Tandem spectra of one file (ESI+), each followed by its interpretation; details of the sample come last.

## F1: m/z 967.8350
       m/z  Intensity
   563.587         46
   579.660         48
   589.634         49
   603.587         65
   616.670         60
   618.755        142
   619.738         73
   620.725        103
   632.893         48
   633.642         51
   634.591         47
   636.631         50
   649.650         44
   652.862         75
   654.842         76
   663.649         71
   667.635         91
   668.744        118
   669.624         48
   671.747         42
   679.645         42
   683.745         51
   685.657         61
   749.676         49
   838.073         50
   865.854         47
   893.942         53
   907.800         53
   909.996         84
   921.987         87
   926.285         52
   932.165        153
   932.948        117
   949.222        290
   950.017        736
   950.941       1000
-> Tentative composition C61H111N2O6+. This ion alone may not settle the call. It comes off at 4211 s.

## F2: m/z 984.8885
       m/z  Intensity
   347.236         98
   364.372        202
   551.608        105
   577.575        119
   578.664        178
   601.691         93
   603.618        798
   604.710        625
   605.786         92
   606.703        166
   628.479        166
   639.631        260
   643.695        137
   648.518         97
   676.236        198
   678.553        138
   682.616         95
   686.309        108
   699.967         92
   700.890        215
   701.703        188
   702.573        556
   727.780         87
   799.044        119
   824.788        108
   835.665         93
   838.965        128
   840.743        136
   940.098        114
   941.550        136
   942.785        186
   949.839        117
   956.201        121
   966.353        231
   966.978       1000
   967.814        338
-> Tentative composition C63H118NO6+. It comes off at 4240 s.

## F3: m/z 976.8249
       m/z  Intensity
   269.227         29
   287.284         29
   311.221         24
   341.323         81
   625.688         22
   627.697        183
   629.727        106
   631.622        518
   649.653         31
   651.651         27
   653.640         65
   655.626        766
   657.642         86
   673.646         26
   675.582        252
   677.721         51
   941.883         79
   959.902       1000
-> Tentative composition C63H110NO6+. It comes off at 4223 s.

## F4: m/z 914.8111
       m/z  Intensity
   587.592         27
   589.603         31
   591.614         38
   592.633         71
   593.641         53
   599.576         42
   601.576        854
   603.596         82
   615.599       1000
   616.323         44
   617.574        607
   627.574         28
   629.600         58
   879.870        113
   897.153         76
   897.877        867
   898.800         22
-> Tentative composition C58H108NO6+. It comes off at 4220 s.

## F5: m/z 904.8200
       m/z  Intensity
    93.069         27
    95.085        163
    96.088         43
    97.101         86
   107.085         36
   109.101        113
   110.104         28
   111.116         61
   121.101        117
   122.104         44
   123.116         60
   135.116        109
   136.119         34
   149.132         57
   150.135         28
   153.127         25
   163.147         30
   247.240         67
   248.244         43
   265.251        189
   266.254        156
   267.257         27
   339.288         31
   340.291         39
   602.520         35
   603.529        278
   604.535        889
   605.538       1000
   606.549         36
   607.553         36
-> Tentative composition C57H108NO6+. The selected precursor is its M+2 isotope peak. Estimated probability 0.88. It comes off at 4242 s.

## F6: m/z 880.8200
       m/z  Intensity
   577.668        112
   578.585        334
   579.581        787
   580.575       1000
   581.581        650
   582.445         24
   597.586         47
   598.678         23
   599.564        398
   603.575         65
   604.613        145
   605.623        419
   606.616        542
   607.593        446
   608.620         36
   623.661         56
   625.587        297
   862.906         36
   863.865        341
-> Tentative composition C55H108NO6+. The selected precursor is its M+2 isotope peak. It comes off at 4232 s.

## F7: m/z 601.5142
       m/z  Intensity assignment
    91.054         72    C7H7+
    93.070        232    C7H9+
    95.085        826   C7H11+
    97.065         33   C6H9O+
    97.101        252   C7H13+
    99.080         33  C6H11O+
   105.070         69    C8H9+
   107.085        213   C8H11+
   109.101        568   C8H13+
   111.080         45  C7H11O+
   111.116        119   C8H15+
   119.085         87   C9H11+
   121.101        440   C9H13+
   123.116        302   C9H15+
   133.101        117  C10H13+
   135.116        380  C10H15+
   137.132        148  C10H17+
   139.111         45  C9H15O+
   147.116        105  C11H15+
   149.132        213  C11H17+
   151.147         91  C11H19+
   153.127         46 C10H17O+
   161.132        105  C12H17+
   163.147        150  C12H19+
   165.163         53  C12H21+
   175.147         87  C13H19+
   177.163         53  C13H21+
   189.163         45  C14H21+
   245.225         85  C18H29+
   247.241         98  C18H31+
   263.236        223 C18H31O+
   265.251        170 C18H33O+
   289.251         54 C20H33O+
   527.480         47 C36H63O2+ (C3H6O2 lost)
   545.491         72 C36H65O3+ (C3H4O lost)
   601.516       1000 C39H69O4+ precursor
-> Likely formula C39H70O5 ([M+H-H2O]+, ion C39H69O4+). Estimated probability 0.85. It comes off at 4214 s.

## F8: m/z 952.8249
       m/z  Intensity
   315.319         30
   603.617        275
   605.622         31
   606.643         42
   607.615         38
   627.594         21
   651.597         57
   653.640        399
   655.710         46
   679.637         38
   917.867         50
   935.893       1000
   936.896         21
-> Composition C61H110NO6+; not identified further. A better scan would help confirm this. Some main peaks are unassigned, so the spectrum may be mixed. It comes off at 4225 s.

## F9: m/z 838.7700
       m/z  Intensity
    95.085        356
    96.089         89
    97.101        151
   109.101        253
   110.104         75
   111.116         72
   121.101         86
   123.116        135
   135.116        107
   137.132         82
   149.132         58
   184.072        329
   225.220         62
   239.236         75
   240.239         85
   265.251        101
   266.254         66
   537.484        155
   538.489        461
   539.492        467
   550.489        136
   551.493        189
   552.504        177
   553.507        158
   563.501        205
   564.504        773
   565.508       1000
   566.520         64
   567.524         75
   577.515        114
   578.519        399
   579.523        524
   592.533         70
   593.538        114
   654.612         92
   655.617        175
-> Small ions: 149.132 C11H17+, 137.132 C10H17+, 135.116 C10H15+, 123.116 C9H15+, 121.101 C9H13+, 111.116 C8H15+, 109.101 C8H13+, 97.101 C7H13+, 95.085 C7H11+. Formula: undetermined. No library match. It comes off at 4212 s.

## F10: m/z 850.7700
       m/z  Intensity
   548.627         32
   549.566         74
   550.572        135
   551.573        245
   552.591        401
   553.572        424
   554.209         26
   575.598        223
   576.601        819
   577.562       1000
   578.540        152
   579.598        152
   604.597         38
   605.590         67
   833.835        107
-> Tentative composition C53H102NO6+. The selected precursor is its M+2 isotope peak. It comes off at 4204 s.

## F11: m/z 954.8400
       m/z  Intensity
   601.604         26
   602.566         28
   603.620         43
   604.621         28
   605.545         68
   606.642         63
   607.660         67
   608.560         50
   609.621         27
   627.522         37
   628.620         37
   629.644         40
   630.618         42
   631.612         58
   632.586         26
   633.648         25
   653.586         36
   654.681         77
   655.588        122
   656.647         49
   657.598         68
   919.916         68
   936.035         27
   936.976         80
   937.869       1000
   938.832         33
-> Tentative composition C61H112NO6+. Some main peaks are unassigned, so the spectrum may be mixed. It comes off at 4210 s.

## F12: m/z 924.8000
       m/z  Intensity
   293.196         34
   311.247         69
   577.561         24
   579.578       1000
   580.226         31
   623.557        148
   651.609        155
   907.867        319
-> Tentative composition C59H106NO6+. A better scan would help confirm this. It comes off at 4222 s.

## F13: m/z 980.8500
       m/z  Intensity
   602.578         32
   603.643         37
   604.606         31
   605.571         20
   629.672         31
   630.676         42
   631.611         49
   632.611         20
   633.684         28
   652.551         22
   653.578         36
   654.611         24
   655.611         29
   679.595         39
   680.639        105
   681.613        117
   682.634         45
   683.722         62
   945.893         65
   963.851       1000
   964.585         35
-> Composition C63H112NO6+; not identified further. The selected precursor is its M+2 isotope peak. It comes off at 4226 s.

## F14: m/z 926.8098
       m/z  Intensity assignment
   269.177         43
   287.234         85
   339.336         21
   341.239         30
   603.653         23
   605.590       1000 C43H75N+•
   606.534         20
   625.540        245 C38H73O6+
   627.539        249
   653.560         23
   891.821         42
   909.804        653
-> Composition C59H108NO6+; not identified further. Likely class: Glycerolipids. A better scan would help confirm this. Estimated probability 0.96. It comes off at 4243 s.

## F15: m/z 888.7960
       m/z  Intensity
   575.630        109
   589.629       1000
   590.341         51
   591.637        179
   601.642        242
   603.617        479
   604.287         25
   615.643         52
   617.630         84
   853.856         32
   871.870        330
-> Tentative composition C56H106NO6+. It comes off at 4214 s.

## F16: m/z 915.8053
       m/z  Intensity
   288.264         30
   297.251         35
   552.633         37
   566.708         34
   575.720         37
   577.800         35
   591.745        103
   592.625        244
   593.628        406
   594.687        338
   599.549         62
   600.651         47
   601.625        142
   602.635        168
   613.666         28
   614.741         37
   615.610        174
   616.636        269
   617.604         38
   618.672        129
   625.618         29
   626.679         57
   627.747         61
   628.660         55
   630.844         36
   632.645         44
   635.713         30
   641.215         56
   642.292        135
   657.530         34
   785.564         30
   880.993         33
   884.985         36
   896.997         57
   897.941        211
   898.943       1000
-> Tentative composition C57H107N2O6+. This ion alone may not settle the call. It comes off at 4210 s.

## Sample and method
Organism: Mus musculus
Instrument: LTQ Orbitrap Velos
Method: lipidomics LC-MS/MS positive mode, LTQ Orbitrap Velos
Time: 4 days
Material: lung
Data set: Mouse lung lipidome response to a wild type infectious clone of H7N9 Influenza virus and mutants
Keywords: omics, lipidomics, H7N9
